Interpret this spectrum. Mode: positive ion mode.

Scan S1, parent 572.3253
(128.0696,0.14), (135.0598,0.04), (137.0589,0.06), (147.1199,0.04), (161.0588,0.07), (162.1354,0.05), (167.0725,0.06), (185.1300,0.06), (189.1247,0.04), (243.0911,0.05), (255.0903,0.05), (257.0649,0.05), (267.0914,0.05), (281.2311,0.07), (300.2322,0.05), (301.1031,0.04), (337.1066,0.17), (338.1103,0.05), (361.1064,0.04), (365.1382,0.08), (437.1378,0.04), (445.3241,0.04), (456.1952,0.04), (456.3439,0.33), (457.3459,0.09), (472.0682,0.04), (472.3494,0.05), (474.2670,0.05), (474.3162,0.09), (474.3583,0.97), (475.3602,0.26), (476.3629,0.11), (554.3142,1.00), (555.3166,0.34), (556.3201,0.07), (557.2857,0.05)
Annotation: Ion formula probably C29H50NO8S+. Elutes at 174 s.
Fragment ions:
  m/z 554.3142 C29H48NO7S+ (loss of H2O)
  m/z 474.3583 C29H48NO4+ (loss of H2O4S)
  m/z 474.2670 C27H40NO4S+ (loss of C2H10O4)
  m/z 301.1031 C21H17S+
  m/z 300.2322 C20H30NO+
  m/z 257.0649 C11H13O7+
  m/z 255.0903 C9H19O6S+
  m/z 161.0588 C10H9O2+
  m/z 147.1199 C8H19S+
  m/z 137.0589 C8H9O2+
  m/z 128.0696 C6H10NO2+

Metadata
Species: Homo sapiens
MS platform: maXis
Material: feces
Study: Danone fermentation study
